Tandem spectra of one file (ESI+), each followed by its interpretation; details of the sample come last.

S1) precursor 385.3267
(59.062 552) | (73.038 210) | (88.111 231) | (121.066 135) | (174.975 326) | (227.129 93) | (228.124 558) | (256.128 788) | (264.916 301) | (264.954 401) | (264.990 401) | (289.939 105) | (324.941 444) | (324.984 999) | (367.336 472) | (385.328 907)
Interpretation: By mass alone: 121.066 C8H9O+, 88.111 C5H14N+. Retention 5.6 min.

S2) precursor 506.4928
(88.114 300) | (100.111 38) = C6H14N+ | (116.143 62) = C7H18N+ | (236.236 442) = C16H30N+ | (254.244 61) | (489.298 127) | (506.493 999) = precursor
Interpretation: Best ion formula, uncertain: C33H64NO2+. Another ion of the same compound would help confirm this. Retention 6.5 min.

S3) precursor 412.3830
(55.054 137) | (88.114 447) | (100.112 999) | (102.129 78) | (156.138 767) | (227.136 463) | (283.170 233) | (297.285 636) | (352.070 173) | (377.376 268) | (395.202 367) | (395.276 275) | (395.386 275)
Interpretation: By mass alone: 100.112 C6H14N+, 55.054 C4H7+. Retention 5.6 min.

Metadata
Organism or sample type: Homo sapiens
Sample: treatment: one hour after acute exercise; material: subcutaneous adipose tissue; method: QTOF positive mode
Data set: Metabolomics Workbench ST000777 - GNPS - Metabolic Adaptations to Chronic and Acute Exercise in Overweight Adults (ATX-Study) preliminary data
Tags: Metabolomics Workbench, ST000777, MS analysis
Repository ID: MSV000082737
